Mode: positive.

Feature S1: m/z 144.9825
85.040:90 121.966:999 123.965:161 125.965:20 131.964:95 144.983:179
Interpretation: Likely inorganic or metal-containing ion. Confidence 0.80. Retention time: 9.9 min.

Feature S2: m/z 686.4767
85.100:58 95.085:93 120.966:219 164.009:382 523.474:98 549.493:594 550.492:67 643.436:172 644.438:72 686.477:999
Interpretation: Peaks explained: 523.474 C33H63O4+, 164.009 C2H8NNaO4P+. The ion is C35H70NNaO8P+. Retention time: 9.9 min.

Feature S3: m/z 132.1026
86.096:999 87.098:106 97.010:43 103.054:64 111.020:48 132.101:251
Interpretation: Mass differences fit CH2O2 to 86.096. Tentatively Leucine, CC(C)CC(N)C(=O)O or a related isomer (C6H13NO2, [M+H]+). Class: Carboxylic acids and derivatives. Confidence 0.64. Retention time: 9.6 min.
Candidates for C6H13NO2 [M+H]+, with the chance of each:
- Leucine, CC(C)CC(N)C(=O)O, p=0.64
- Isoleucine, CCC(C)C(N)C(=O)O, p=0.06
- other, p=0.30

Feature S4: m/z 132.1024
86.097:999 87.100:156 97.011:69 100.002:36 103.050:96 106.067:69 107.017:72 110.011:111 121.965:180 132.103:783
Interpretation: Mass differences fit CH2O2 to 86.097. Tentatively Leucine, CC(C)CC(N)C(=O)O or a related isomer (C6H13NO2, [M+H]+). Class: Carboxylic acids and derivatives. A better scan would help confirm this. Confidence 0.67. Retention time: 9.6 min.
Candidates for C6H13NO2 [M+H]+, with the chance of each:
- Leucine, CC(C)CC(N)C(=O)O, p=0.67
- Isoleucine, CCC(C)C(N)C(=O)O, p=0.04
- other, p=0.29

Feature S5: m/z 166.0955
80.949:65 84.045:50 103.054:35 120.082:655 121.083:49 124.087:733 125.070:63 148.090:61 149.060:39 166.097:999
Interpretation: By mass alone: 84.045 C4H6NO+. Formula: undetermined. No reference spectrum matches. Retention time: 9.9 min.

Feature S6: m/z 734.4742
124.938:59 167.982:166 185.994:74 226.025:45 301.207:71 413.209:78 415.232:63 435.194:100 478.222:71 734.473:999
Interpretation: Formula: undetermined. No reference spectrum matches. Retention time: 9.9 min.

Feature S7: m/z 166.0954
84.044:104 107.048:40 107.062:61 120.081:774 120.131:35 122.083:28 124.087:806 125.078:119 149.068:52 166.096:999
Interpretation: By mass alone: 120.081 C8H10N+, 84.044 C4H6NO+. Commonly read as 120.081 (phenylalanine immonium), though other structures fit. Formula: undetermined. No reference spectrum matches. Retention time: 9.9 min.

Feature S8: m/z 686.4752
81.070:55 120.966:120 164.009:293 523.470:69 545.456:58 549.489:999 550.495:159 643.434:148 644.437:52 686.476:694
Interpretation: Main product ions: 643.434 C33H65NaO8P+, 164.009 C2H8NNaO4P+, 81.070 C6H9+. A weak lead: PE 30:0, C35H70NO8P, [M+Na]+. Confidence 0.70. Retention time: 9.9 min.

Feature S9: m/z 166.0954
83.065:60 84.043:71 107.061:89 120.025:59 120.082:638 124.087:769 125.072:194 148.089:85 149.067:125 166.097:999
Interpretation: Mass differences fit NH3 to 149.067. By mass alone: 124.087 C6H10N3+. Formula: undetermined. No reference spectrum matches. Retention time: 9.9 min.

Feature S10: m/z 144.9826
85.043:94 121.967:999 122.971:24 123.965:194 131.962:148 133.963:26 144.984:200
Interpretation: Likely inorganic or metal-containing ion. Confidence 0.80. Retention time: 9.5 min.

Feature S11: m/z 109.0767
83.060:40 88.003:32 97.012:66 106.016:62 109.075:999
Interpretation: Best ion formula, uncertain: C6H9N2+. Retention time: 9.6 min.

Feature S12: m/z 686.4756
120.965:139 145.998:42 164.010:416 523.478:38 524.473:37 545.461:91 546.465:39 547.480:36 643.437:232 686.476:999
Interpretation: Likely the lipid PE 30:0 (C35H70NO8P, [M+Na]+). Retention time: 9.7 min.

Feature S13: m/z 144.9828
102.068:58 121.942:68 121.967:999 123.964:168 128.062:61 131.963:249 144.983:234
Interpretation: Likely inorganic or metal-containing ion. Confidence 0.80. Retention time: 9.5 min.

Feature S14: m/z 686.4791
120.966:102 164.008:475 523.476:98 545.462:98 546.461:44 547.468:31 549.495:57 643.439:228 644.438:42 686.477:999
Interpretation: Likely formula C35H70NO8P ([M+Na]+, ion C35H70NNaO8P+). Retention time: 9.7 min.

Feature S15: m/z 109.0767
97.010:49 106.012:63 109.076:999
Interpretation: The ion is C6H9N2+. A better scan would help confirm this. Retention time: 9.5 min.

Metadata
Organism: Escherichia coli
MS platform: maXis 4G
Preparation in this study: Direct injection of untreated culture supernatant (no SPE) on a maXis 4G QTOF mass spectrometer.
Sample metadata: method: direct injection, maXis 4G; setting: American Gut bloom isolates; extract: untreated, no SPE; material: culture supernatant
Data set: AMG Bloom Attack untreated supernatant
Keywords: bloom, bacteria, cultures
MassIVE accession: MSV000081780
